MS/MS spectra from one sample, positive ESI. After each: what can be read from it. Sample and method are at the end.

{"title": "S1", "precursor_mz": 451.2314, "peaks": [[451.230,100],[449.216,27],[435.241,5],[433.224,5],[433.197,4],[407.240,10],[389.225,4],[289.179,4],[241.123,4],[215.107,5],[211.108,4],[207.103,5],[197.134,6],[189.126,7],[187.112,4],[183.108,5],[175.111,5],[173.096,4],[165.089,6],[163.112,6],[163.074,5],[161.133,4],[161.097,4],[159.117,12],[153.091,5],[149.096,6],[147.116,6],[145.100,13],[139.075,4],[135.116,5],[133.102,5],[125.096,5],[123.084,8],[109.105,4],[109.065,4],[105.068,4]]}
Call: Ion formula probably C24H35O8+. Eluted at 227 s.

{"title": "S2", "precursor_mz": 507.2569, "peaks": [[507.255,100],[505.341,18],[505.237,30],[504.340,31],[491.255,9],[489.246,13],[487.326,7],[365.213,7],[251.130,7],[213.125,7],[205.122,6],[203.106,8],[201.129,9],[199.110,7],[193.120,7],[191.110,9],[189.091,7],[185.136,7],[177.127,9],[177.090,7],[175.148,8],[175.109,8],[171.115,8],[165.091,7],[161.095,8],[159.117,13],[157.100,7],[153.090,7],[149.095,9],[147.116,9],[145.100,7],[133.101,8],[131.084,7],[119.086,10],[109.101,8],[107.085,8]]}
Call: Ion formula probably C27H39O9+. This scan alone may not settle the call. Eluted at 227 s.

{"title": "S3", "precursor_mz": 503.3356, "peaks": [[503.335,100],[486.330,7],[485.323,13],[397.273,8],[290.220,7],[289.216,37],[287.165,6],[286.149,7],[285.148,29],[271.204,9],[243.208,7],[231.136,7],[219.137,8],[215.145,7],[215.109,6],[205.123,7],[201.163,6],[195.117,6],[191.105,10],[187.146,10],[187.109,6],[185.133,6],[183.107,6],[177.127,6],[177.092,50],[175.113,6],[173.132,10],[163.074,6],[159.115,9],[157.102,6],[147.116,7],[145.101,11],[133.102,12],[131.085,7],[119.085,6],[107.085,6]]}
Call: The ion is C30H47O6+. This scan alone may not settle the call. (p = 0.93). Eluted at 228 s.
Assigned peaks: 503.335: C30H47O6+ precursor; 485.323: C30H45O5+ loss of H2O; 397.273: C26H37O3+ loss of C4H10O3; 289.216: C19H29O2+; 287.165: C18H23O3+; 285.148: C18H21O3+; 271.204: C19H27O+; 219.137: C14H19O2+; 205.123: C13H17O2+; 201.163: C15H21+; 195.117: C15H15+; 185.133: C14H17+; 177.127: C12H17O+; 177.092: C11H13O2+; 175.113: C12H15O+; 173.132: C13H17+; 131.085: C10H11+; 119.085: C9H11+; 107.085: C8H11+

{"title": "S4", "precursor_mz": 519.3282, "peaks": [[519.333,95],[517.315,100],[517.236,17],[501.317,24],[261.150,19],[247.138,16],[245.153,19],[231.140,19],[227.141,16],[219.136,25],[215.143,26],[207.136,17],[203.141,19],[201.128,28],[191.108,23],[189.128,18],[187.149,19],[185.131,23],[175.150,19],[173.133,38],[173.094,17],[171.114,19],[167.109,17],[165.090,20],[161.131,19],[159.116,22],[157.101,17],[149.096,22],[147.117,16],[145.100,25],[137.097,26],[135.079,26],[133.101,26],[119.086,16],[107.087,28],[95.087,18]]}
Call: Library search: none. No confident formula. Precursor loses H2O to 501.317. Low-mass fragments fit 159.116 C12H15+, 157.101 C12H13+, 149.096 C10H13O+, 137.097 C9H13O+, 119.086 C9H11+. Eluted at 230 s.

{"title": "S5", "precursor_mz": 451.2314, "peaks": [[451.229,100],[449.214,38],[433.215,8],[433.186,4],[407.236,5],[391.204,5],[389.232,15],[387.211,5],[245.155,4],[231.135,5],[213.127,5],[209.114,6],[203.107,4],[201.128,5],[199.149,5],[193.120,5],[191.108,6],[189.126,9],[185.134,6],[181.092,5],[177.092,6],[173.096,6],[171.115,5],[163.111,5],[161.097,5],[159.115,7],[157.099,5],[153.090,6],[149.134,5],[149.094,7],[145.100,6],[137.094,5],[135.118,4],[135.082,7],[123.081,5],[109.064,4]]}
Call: The ion is C22H36NaO8+. This scan alone may not settle the call. Eluted at 230 s.

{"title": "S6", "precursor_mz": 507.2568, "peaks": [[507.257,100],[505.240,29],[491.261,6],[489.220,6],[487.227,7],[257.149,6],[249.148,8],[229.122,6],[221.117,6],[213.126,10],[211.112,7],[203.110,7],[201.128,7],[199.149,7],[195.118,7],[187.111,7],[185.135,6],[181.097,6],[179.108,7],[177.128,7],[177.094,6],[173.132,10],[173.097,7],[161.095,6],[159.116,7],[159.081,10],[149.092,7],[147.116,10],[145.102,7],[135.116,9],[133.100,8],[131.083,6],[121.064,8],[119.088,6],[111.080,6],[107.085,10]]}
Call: Ion formula probably C27H39O9+. Eluted at 231 s.

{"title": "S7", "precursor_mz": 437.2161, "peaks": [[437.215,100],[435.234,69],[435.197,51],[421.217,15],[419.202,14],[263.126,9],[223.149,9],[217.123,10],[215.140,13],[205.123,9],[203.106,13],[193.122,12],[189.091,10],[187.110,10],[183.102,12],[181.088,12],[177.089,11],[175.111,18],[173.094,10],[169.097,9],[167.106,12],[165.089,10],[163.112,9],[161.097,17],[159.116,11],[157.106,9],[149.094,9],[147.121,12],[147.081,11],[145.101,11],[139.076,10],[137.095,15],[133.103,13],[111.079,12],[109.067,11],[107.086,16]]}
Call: Ion formula probably C23H33O8+. Eluted at 231 s.

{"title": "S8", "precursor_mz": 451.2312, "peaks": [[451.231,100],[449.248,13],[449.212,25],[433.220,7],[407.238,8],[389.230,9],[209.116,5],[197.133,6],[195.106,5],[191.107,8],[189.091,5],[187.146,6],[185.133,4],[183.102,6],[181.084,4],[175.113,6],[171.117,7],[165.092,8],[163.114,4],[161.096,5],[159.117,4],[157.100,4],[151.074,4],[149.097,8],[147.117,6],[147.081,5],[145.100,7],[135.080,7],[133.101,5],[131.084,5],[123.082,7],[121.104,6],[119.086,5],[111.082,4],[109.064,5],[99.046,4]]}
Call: Ion formula probably C24H35O8+. Eluted at 232 s.

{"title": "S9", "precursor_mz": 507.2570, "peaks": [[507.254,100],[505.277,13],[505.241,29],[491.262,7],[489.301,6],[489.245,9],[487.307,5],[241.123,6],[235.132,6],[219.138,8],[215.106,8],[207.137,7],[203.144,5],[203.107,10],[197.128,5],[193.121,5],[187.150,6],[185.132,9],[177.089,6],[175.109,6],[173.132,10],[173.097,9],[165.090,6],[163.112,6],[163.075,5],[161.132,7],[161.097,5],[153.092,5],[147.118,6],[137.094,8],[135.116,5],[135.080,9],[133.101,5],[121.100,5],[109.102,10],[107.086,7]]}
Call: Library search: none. No confident formula. Precursor loses H2O to 489.245. Low-mass fragments fit 173.132 C13H17+, 163.112 C11H15O+, 161.132 C12H17+, 135.080 C9H11O+, 109.102 C8H13+, 107.086 C8H11+. Eluted at 232 s.

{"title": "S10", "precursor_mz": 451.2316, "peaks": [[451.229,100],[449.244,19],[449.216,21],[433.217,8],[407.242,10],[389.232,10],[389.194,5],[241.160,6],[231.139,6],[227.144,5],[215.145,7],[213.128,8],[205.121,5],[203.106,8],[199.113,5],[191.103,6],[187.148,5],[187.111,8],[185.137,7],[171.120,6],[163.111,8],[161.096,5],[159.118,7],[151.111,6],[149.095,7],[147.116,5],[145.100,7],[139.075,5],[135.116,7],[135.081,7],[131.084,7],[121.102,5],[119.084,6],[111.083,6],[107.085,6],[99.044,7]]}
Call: Ion formula probably C24H35O8+. (p = 0.89). Eluted at 233 s.
Assigned peaks: 451.229: C24H35O8+ precursor; 407.242: C23H35O6+ loss of CO2; 389.232: C23H33O5+ loss of CH2O3; 389.194: C22H29O6+ loss of C2H6O2; 227.144: C16H19O+; 213.128: C15H17O+; 205.121: C13H17O2+; 203.106: C13H15O2+; 187.148: C14H19+; 187.111: C13H15O+; 163.111: C11H15O+; 161.096: C11H13O+; 149.095: C10H13O+; 139.075: C8H11O2+; 135.081: C9H11O+; 131.084: C10H11+; 107.085: C8H11+; 99.044: C5H7O2+
Possible structures for C24H34O8 [M+H]+ (probability): CC(=O)OCC1(C)C(O)CCC2(C)C(CC=C3C(=O)OCC3OC(C)=O)C3(CCC12)CO3 0.18; CC(=O)OC1COC(=O)C1=CCC1C2(CCC3C(C)(CO)C(OC(C)=O)CCC13C)CO2 0.16; CC(=O)OCC1(C)C(OC(C)=O)CCC2(C)C(CC=C3C(=O)OCC3O)C3(CCC12)CO3 0.05; none of these 0.61

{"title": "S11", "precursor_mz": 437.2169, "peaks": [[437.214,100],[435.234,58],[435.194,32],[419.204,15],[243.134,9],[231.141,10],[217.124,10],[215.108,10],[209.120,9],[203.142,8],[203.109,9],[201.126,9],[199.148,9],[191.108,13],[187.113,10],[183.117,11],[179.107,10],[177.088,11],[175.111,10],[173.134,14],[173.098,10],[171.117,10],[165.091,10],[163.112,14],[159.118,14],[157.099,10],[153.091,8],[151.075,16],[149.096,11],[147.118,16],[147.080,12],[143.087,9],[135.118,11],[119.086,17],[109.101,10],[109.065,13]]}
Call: Ion formula probably C23H33O8+. Eluted at 234 s.

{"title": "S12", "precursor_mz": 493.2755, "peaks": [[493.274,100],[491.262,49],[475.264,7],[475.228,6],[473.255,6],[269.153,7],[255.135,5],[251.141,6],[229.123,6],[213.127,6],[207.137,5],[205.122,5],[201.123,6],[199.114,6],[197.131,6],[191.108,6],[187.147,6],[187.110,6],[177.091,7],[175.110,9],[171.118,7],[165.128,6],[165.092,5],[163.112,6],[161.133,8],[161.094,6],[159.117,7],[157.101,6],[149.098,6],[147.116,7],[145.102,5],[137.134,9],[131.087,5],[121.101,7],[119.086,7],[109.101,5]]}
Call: Ion formula probably C25H42NaO8+. (p = 0.57). Eluted at 236 s.
Assigned peaks: 493.274: C25H42NaO8+ precursor; 475.264: C25H40NaO7+ loss of H2O; 269.153: C18H21O2+; 255.135: C15H20NaO2+; 229.123: C15H17O2+; 213.127: C15H17O+; 205.122: C13H17O2+; 177.091: C11H13O2+; 175.110: C10H16NaO+; 165.128: C11H17O+; 165.092: C10H13O2+; 163.112: C11H15O+; 161.094: C9H14NaO+; 159.117: C12H15+; 157.101: C12H13+; 119.086: C9H11+; 109.101: C8H13+

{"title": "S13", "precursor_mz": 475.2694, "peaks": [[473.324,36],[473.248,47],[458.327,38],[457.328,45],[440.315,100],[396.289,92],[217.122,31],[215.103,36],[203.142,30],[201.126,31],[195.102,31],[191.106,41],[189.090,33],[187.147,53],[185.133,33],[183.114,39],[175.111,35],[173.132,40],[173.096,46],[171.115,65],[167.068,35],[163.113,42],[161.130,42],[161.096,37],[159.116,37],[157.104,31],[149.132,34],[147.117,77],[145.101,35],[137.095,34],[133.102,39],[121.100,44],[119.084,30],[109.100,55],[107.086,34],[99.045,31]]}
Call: Ion formula probably C27H39O7+. Eluted at 238 s.

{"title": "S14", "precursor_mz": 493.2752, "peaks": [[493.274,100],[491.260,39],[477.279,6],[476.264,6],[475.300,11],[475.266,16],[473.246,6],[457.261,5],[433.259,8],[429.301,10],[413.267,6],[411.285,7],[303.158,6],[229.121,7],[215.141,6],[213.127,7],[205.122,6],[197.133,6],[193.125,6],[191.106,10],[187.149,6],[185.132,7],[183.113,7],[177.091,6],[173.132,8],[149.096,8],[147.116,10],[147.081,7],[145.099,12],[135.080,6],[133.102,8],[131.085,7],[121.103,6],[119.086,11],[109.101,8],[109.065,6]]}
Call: Ion formula probably C25H42NaO8+. This scan alone may not settle the call. (p = 0.84). Eluted at 239 s.
Assigned peaks: 493.274: C25H42NaO8+ precursor; 475.266: C25H40NaO7+ loss of H2O; 433.259: C25H37O6+ loss of H5NaO2; 413.267: C24H38NaO4+ loss of CH4O4; 303.158: C16H24NaO4+ loss of C9H18O4; 229.121: C15H17O2+; 215.141: C13H20NaO+; 213.127: C15H17O+; 205.122: C13H17O2+; 197.133: C15H17+; 191.106: C12H15O2+; 187.149: C14H19+; 185.132: C14H17+; 177.091: C11H13O2+; 173.132: C13H17+; 149.096: C10H13O+; 147.081: C10H11O+; 135.080: C9H11O+; 131.085: C10H11+; 119.086: C9H11+; 109.101: C8H13+; 109.065: C7H9O+

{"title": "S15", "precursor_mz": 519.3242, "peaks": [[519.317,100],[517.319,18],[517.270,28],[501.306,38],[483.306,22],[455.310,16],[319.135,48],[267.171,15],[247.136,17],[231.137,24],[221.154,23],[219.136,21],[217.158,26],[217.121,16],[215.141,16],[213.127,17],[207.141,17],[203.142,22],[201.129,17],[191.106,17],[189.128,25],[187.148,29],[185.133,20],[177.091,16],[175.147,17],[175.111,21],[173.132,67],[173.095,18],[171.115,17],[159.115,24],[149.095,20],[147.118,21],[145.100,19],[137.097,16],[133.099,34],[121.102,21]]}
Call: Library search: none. No confident formula. Low-mass fragments fit 173.132 C13H17+. Eluted at 239 s.

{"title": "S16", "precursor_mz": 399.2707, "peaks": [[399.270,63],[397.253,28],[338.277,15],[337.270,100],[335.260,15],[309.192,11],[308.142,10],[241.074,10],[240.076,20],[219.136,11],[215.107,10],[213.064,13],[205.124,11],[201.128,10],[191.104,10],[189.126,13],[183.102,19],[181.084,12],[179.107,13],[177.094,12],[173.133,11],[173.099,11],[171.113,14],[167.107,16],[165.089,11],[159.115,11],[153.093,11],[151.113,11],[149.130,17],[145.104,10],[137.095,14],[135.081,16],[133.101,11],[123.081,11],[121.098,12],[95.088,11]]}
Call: Ion formula probably C20H40NaO6+. This scan alone may not settle the call. (p = 0.76). Eluted at 240 s.
Assigned peaks: 399.270: C20H40NaO6+ precursor; 337.270: C19H38NaO3+ loss of CH2O3; 201.128: C14H17O+ loss of C6H23NaO5; 183.102: C10H15O3+; 181.084: C8H14NaO3+; 179.107: C11H15O2+; 173.133: C13H17+; 167.107: C10H15O2+; 165.089: C8H14NaO2+; 135.081: C9H11O+; 123.081: C8H11O+

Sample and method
Species: Atta texana
MS platform: maXis
Sample: method: C18 reversed phase LC, maXis Q-TOF, ESI positive; extract: dichloromethane-methanol (2:1); material: fungus garden; setting: fungus garden layer D
Title: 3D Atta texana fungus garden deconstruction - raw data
Keywords: Atta texana, Fungus-growing Atta texana
